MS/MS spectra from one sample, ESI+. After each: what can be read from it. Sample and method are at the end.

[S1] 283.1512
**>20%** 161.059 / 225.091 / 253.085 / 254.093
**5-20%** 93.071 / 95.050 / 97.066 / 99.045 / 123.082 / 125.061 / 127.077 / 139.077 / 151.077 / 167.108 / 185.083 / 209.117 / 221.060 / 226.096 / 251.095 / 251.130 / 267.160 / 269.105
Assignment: Best ion formula, uncertain: C13H24NaO5+. This scan alone may not settle the call. Much of the strong signal is not assigned to this ion. tR 1.6 min.

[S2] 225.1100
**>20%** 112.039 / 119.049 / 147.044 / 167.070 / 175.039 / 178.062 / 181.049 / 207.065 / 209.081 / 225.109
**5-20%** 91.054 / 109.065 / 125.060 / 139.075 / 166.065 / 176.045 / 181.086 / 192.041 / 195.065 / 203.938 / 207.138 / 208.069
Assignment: Best ion formula, uncertain: C10H18NaO4+. Another ion of the same compound would help confirm this. Much of the strong signal is not assigned to this ion. tR 1.6 min.

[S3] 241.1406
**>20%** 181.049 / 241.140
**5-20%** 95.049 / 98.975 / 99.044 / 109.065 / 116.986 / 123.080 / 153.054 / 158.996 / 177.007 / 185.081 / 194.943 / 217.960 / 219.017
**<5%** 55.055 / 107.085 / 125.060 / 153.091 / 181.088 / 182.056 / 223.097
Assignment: Fragments with one fitting formula: 55.055 C4H7+. No formula scored well. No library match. tR 1.6 min.

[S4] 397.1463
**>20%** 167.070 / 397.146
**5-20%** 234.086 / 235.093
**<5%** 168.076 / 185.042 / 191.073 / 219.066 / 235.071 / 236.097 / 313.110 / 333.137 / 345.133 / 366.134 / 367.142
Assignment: Tentatively Dihydrosyringin, COc1cc(CCCO)cc(OC)c1OC1OC(CO)C(O)C(O)C1O or a related isomer (C17H26O9, [M+Na]+). (p = 0.51). tR 1.6 min.
Peaks:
  m/z 167.070 C9H11O3+
  m/z 185.042 C6H10NaO5+
  m/z 234.086 C11H15NaO4+•
  m/z 235.093 C11H16NaO4+
  m/z 397.146 C17H26NaO9+ precursor
Chance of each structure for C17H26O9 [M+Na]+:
  0.41 Dihydrosyringin, COc1cc(CCCO)cc(OC)c1OC1OC(CO)C(O)C(O)C1O
  0.59 other

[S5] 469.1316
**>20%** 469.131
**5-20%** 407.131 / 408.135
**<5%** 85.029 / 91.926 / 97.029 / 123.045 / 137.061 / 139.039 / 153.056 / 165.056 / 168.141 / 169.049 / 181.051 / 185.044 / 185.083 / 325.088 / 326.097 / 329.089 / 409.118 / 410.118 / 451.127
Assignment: Tentatively COc1cc(OC2OC(COC(=O)CC(C)(O)CC(=O)O)C(O)C(O)C2O)ccc1O or a related isomer (C19H26O12, [M+Na]+). (p = 0.51). tR 1.6 min.
Peaks:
  m/z 85.029 C4H5O2+
  m/z 97.029 C5H5O2+
  m/z 123.045 C7H7O2+
  m/z 139.039 C7H7O3+
  m/z 165.056 C9H9O3+
  m/z 169.049 C8H9O4+
  m/z 185.044 C8H9O5+
  m/z 325.088 C13H18NaO8+
  m/z 329.089 C14H17O9+
  m/z 407.131 C18H24NaO9+
  m/z 469.131 C19H26NaO12+ precursor
Chance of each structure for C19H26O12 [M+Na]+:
  0.51 COc1cc(OC2OC(COC(=O)CC(C)(O)CC(=O)O)C(O)C(O)C2O)ccc1O
  0.49 other

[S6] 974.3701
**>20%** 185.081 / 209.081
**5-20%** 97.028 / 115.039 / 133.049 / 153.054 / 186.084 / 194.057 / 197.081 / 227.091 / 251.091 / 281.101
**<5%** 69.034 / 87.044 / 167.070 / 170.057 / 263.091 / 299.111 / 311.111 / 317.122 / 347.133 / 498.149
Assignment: Best ion formula, uncertain: C40H64NO26+. (p = 0.67). tR 1.7 min.
Peaks:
  m/z 87.044 C4H7O2+
  m/z 97.028 C5H5O2+
  m/z 115.039 C5H7O3+
  m/z 133.049 C5H9O4+
  m/z 153.054 C8H9O3+
  m/z 167.070 C9H11O3+
  m/z 185.081 C9H13O4+
  m/z 197.081 C10H13O4+
  m/z 209.081 C11H13O4+
  m/z 227.091 C11H15O5+
  m/z 251.091 C13H15O5+
  m/z 263.091 C14H15O5+
  m/z 281.101 C14H17O6+

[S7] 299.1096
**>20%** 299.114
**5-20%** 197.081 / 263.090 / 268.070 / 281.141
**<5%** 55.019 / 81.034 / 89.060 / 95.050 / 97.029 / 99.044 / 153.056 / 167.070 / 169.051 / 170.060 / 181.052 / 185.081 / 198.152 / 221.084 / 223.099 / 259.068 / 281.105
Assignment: Fragments with one fitting formula: 97.029 C5H5O2+, 95.050 C6H7O+, 89.060 C4H9O2+, 55.019 C3H3O+. Possible markers: 89.060 (polyethylene glycol unit). No formula scored well. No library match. tR 1.6 min.

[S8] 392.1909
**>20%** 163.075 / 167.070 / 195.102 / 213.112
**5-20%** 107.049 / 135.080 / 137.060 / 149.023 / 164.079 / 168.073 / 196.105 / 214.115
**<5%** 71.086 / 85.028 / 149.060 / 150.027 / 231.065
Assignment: Tentatively Dihydrosyringin, COc1cc(CCCO)cc(OC)c1OC1OC(CO)C(O)C(O)C1O or a related isomer (C17H26O9, [M+NH4]+). (p = 0.62). tR 1.6 min.
Peaks:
  m/z 85.028 C4H5O2+
  m/z 107.049 C7H7O+
  m/z 135.080 C9H11O+
  m/z 137.060 C8H9O2+
  m/z 149.023 C8H5O3+
  m/z 163.075 C10H11O2+
  m/z 167.070 C9H11O3+
  m/z 195.102 C11H15O3+
  m/z 213.112 C11H17O4+
Chance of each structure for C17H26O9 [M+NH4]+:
  0.62 Dihydrosyringin, COc1cc(CCCO)cc(OC)c1OC1OC(CO)C(O)C(O)C1O
  0.38 other

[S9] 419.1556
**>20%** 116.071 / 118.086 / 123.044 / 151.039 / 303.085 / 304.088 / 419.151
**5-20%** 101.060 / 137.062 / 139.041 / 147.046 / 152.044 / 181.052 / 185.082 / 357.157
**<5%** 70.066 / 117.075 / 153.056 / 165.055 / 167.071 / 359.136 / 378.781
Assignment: Fragments with one fitting formula: 118.086 C5H12NO2+, 116.071 C5H10NO2+. No formula scored well. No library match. tR 1.6 min.

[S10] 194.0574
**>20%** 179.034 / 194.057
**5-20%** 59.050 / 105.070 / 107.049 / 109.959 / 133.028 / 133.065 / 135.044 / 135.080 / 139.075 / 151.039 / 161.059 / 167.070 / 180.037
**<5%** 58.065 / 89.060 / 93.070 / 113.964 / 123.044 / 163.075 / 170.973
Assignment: Reads as calcium adduct ion (CaC5H13N3ONa+). (p = 0.57). tR 1.7 min.

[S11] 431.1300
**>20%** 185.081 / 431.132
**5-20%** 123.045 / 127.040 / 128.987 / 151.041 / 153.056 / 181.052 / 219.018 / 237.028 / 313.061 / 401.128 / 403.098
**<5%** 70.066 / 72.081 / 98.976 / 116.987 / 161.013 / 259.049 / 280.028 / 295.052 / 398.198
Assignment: Precursor loses C2H4 to 403.098. Fragments with one fitting formula: 123.045 C7H7O2+, 72.081 C4H10N+, 70.066 C4H8N+. No formula scored well. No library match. tR 1.6 min.

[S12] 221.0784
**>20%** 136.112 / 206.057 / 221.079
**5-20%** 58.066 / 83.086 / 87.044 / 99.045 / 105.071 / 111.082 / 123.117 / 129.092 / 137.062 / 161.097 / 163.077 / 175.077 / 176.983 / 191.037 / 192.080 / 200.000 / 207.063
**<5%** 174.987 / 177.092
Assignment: Ion formula C10H14NaO4+; adduct and structure open. This scan alone may not settle the call. tR 1.7 min.

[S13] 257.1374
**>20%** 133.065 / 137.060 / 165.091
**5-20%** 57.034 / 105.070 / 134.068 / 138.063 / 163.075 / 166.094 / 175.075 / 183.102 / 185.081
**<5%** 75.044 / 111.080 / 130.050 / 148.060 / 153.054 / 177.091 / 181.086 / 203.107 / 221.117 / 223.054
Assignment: [M+H]+ of C13H20O5; best candidate, uncertain: 2-[4-(3-Hydroxypropyl)-2-methoxyphenoxy]-1,3-propanediol, COc1cc(CCCO)ccc1OC(CO)CO. (p = 0.63). tR 1.7 min.
Peaks:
  m/z 57.034 C3H5O+
  m/z 105.070 C8H9+
  m/z 133.065 C9H9O+
  m/z 137.060 C8H9O2+
  m/z 163.075 C10H11O2+
  m/z 165.091 C10H13O2+
  m/z 175.075 C11H11O2+
  m/z 183.102 C10H15O3+
  m/z 185.081 C9H13O4+
Chance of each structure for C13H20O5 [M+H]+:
  0.63 2-[4-(3-Hydroxypropyl)-2-methoxyphenoxy]-1,3-propanediol, COc1cc(CCCO)ccc1OC(CO)CO
  0.37 other

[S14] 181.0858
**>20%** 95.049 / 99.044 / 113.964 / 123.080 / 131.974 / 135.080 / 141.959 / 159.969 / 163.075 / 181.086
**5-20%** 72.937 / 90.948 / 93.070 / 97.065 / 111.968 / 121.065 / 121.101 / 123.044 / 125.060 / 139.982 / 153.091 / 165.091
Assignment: Best ion formula, uncertain: C10H13O3+. tR 1.7 min.

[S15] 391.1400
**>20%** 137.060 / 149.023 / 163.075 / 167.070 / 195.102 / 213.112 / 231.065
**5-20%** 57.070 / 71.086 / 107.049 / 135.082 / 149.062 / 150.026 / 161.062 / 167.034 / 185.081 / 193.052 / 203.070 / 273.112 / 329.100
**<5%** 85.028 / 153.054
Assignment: Fragments with one fitting formula: 71.086 C5H11+, 57.070 C4H9+. No formula scored well. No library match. tR 1.6 min.

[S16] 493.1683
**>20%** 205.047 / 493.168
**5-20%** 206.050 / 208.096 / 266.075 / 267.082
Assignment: Ion C22H30NaO11+, likely [M+Na]+ of C22H30O11; structure open. This scan alone may not settle the call. (p = 0.91). tR 1.6 min.
Peaks:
  m/z 205.047 C9H10NaO4+
  m/z 266.075 C11H15NaO6+•
  m/z 493.168 C22H30NaO11+ precursor
Chance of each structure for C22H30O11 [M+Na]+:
  0.16 COc1cc(C(O)C(CO)Oc2c(OC)cc(C(O)C(O)CO)cc2OC)cc(OC)c1O (in silico)
  0.84 other

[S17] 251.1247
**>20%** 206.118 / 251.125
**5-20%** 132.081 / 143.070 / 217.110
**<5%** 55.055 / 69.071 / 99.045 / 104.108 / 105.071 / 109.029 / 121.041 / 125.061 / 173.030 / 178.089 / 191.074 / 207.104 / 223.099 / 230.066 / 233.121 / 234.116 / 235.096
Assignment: Best ion formula, uncertain: C12H20NaO4+. tR 1.6 min.

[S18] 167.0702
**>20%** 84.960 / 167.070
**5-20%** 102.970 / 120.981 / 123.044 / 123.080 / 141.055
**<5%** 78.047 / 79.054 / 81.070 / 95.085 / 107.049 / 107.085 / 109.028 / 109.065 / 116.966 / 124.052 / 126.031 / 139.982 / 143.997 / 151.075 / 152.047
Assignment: Ion formula C9H11O3+; adduct and structure open. This scan alone may not settle the call. tR 1.6 min.

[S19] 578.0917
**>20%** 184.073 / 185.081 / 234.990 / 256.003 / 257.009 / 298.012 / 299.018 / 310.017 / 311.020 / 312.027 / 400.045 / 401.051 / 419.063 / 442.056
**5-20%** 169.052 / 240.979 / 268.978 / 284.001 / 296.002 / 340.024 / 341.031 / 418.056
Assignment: Formula candidates: C25H24NO13S+ (score 0.09, explains 100%). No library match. tR 1.7 min.

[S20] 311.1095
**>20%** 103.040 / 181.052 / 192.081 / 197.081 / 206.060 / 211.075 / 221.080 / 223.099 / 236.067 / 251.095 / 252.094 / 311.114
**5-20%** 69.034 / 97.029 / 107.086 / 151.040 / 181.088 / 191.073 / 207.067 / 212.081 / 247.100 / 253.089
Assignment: Fragments with one fitting formula: 107.086 C8H11+, 97.029 C5H5O2+, 69.034 C4H5O+. No formula scored well. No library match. tR 1.7 min.

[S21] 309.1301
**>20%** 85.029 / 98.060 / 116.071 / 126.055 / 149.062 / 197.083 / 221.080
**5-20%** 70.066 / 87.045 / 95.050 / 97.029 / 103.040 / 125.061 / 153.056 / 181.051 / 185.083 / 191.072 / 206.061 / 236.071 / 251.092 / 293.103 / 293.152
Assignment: Fragments with one fitting formula: 116.071 C5H10NO2+, 97.029 C5H5O2+, 87.045 C4H7O2+, 85.029 C4H5O2+, 70.066 C4H8N+. No formula scored well. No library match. tR 1.6 min.

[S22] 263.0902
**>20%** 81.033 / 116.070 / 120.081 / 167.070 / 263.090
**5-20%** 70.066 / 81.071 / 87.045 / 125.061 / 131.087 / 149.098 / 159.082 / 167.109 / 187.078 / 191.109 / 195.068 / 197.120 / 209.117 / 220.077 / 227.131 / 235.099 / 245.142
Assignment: Fragments with one fitting formula: 120.081 C8H10N+, 116.070 C5H10NO2+, 87.045 C4H7O2+, 81.071 C6H9+, 70.066 C4H8N+. Possible markers: 120.081 (phenylalanine immonium). No formula scored well. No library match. tR 1.7 min.

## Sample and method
Organism: Homo sapiens
Mass spectrometer: Q Exactive
Preparation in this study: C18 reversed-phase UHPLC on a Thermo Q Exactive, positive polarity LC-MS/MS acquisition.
Run details: material: feces; method: C18 RP-UHPLC, positive mode, Q Exactive
Project: ONR HumanStudy
Tags: Sleep
